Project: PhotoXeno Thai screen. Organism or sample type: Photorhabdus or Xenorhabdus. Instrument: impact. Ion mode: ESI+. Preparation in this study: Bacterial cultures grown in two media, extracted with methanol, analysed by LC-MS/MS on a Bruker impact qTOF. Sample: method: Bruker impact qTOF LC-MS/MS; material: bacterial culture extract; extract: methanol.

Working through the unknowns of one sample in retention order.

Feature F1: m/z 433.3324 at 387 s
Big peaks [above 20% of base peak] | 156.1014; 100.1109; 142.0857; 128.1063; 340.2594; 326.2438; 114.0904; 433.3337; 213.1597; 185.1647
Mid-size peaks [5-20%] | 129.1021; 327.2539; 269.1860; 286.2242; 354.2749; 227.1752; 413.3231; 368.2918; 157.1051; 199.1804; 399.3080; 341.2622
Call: Losses from the precursor: HF to 413.3231. Low-mass fragments fit 100.1109 C6H14N+.

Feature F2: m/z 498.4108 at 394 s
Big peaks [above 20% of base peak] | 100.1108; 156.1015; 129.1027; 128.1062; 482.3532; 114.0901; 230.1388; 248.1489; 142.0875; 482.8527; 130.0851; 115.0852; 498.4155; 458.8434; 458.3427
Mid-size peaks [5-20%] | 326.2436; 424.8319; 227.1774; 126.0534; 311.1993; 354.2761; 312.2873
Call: Low-mass fragments fit 115.0852 C5H11N2O+, 100.1108 C6H14N+.

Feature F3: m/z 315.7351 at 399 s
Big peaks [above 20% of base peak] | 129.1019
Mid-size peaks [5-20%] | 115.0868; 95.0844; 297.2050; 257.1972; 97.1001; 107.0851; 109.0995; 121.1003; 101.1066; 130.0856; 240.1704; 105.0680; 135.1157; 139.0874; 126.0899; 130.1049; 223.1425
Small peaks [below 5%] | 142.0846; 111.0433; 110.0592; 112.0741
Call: Low-mass fragments fit 115.0868 C5H11N2O+, 101.1066 C5H13N2+, 97.1001 C7H13+.

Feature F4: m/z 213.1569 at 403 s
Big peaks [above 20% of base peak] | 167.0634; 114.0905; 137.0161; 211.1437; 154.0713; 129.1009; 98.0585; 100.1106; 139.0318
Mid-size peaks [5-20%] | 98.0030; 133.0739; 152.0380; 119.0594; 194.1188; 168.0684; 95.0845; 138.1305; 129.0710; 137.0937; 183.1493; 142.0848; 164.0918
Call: Low-mass fragments fit 100.1106 C6H14N+.

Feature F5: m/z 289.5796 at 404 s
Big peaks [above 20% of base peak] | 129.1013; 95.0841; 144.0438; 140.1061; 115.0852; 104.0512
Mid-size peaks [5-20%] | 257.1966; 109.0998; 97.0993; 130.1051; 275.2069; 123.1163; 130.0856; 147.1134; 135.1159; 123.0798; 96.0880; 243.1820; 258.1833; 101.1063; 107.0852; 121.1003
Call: No annotation.

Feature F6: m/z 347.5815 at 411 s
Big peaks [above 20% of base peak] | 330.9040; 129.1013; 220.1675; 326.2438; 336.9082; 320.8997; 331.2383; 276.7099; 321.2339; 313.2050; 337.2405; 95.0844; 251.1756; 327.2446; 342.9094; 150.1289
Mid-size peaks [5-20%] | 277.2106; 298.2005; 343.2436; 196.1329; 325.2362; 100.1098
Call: Low-mass fragments fit 100.1098 C6H14N+.

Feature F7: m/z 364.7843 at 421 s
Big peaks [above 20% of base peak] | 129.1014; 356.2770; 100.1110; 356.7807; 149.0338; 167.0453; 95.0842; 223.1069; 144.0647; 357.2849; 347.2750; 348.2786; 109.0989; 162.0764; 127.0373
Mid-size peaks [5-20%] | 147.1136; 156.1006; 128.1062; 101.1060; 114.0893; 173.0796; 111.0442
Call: Low-mass fragments fit 101.1060 C5H13N2+, 100.1110 C6H14N+.

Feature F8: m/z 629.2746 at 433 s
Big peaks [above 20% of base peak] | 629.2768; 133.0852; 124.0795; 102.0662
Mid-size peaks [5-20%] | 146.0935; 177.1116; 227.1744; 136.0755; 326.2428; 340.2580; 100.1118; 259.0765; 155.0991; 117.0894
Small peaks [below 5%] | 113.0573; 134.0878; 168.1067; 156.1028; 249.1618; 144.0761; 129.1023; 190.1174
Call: Low-mass fragments fit 156.1028 C8H14NO2+, 100.1118 C6H14N+.

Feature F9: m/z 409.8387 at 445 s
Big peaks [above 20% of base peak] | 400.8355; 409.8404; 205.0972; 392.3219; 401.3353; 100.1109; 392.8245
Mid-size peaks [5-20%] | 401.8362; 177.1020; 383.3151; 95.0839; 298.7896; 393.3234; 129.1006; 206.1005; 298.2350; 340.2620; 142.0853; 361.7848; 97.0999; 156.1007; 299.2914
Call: Low-mass fragments fit 100.1109 C6H14N+, 97.0999 C7H13+.

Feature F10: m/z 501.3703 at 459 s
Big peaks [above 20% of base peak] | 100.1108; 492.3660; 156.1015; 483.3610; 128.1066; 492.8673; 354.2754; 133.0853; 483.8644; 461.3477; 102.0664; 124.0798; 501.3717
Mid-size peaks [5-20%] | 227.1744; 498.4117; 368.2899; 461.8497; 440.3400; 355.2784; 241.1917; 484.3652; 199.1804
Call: Losses from the precursor: H2O to 483.3610. Low-mass fragments fit 100.1108 C6H14N+.

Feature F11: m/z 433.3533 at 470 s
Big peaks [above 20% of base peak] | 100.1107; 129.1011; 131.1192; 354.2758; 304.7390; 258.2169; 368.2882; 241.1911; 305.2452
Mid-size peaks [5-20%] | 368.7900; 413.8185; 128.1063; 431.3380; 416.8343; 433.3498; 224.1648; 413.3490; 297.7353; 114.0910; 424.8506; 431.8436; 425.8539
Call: Losses from the precursor: HF to 413.3490. Low-mass fragments fit 100.1107 C6H14N+.

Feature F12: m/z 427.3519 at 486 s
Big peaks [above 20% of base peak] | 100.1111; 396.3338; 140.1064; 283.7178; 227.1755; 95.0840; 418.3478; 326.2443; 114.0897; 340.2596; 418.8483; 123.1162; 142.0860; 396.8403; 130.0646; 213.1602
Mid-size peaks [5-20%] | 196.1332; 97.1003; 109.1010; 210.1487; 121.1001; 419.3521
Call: Low-mass fragments fit 100.1111 C6H14N+, 97.1003 C7H13+. Candidate ion formulas, none certain: C24H47N2O4+ 0.18.

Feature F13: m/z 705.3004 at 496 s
Big peaks [above 20% of base peak] | 133.0856; 124.0799; 102.0664 [C3H8N3O+]; 177.1117; 146.0928; 144.0765 [C5H10N3O2+]; 155.0987
Mid-size peaks [5-20%] | 159.0927; 117.0901 [C6H13O2+]; 166.0898; 221.1383; 100.1111 [C6H14N+]; 301.1178; 388.1668; 280.1342; 168.1066; 188.1018 [C7H14N3O3+]; 358.2165; 326.2444; 360.1706; 199.1257; 318.1435
Call: Ion C39H41N6O7+, likely [M+H]+ of C39H40N6O7; structure open. Confidence 0.76.

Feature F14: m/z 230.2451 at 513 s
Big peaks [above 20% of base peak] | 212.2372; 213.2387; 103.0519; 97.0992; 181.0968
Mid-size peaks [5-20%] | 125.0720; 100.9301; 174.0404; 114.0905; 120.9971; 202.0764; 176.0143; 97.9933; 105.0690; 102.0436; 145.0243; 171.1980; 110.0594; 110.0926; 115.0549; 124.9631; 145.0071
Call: Ion formula probably C14H32NO+.

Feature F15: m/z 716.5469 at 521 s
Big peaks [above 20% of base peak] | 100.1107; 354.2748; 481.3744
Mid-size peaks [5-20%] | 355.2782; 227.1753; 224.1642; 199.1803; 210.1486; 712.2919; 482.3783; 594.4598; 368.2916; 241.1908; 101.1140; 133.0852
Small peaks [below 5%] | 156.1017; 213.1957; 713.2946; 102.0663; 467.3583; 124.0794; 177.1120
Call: Ion C40H71N6O5+, likely [M+H]+ of C40H70N6O5; structure open. The selected precursor is its M+1 isotope peak. Confidence 0.74.

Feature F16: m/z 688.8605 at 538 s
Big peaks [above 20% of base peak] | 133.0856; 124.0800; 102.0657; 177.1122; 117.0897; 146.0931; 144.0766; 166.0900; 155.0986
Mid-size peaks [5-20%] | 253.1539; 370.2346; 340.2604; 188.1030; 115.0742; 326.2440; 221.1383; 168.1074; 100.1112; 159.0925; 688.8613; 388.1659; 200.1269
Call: Low-mass fragments fit 100.1112 C6H14N+.

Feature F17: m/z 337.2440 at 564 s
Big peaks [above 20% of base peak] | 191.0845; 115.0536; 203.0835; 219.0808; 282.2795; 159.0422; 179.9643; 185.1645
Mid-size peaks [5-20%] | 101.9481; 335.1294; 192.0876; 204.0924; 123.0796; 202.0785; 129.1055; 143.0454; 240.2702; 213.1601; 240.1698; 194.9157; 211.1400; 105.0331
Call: Ion formula probably C17H34N2NaO3+. Another ion of the same compound would help confirm this. Some main peaks are unassigned, so the spectrum may be mixed.

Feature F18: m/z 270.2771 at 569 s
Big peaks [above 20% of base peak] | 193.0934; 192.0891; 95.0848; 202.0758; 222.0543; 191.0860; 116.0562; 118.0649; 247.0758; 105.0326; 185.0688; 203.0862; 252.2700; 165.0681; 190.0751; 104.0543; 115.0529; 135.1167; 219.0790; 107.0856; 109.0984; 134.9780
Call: Ion formula probably C17H36NO+. This scan alone may not settle the call. Some main peaks are unassigned, so the spectrum may be mixed.

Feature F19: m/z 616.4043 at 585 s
Big peaks [above 20% of base peak] | 133.0851; 102.0660 [C3H8N3O+]; 124.0797; 177.1123; 146.0932; 144.0762 [C5H10N3O2+]; 117.0900 [C6H13O2+]
Mid-size peaks [5-20%] | 155.0981; 166.0900; 168.1068; 188.1030 [C7H14N3O3+]; 99.0794 [C6H11O+]; 115.0749 [C6H11O2+]; 221.1388; 157.1221 [C9H17O2+]; 131.0695 [C6H11O3+]; 210.1153; 232.1287 [C9H18N3O4+]
Small peaks [below 5%] | 190.1207 [C12H16NO+]; 134.0885; 111.0719; 199.1252
Call: Ion formula probably C33H54N5O6+. This scan alone may not settle the call. Confidence 0.72.
Possible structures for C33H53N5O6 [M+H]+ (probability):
- CC(C)CC1NC(=O)C(Cc2ccc(O)cc2)NC(=O)C(CC(C)C)NC(=O)C(CC(C)C)NC(=O)C(CC(C)C)NC1=O (12%)
- not listed (88%)

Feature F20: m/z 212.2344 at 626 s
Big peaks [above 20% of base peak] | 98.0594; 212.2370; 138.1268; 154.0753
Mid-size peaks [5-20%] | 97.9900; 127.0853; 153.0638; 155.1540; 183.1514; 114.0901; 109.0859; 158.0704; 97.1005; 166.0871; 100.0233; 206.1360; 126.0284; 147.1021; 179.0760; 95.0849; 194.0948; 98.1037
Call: Ion formula probably C14H30N+. May be an in-source fragment. Some main peaks are unassigned, so the spectrum may be mixed.

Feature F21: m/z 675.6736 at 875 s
Big peaks [above 20% of base peak] | 338.3414 [C22H44NO+]; 339.3447
Mid-size peaks [5-20%] | 321.3148 [C22H41O+]; 133.0851; 97.0995 [C7H13+]; 166.0899; 303.3029 [C22H39+]; 144.0756; 177.1126; 111.1155 [C8H15+]; 117.0897 [C6H13O2+]; 188.1021; 128.1064 [C7H14NO+]
Small peaks [below 5%] | 95.0833 [C7H11+]; 114.0902 [C6H12NO+]; 322.3173; 135.1160; 102.0664; 109.0986; 124.0788; 99.0790; 146.0933
Call: Tentatively the lipid FA 22:1 amide (C22H43NO, [2M+H]+). Another ion of the same compound would help confirm this. Confidence 0.58.
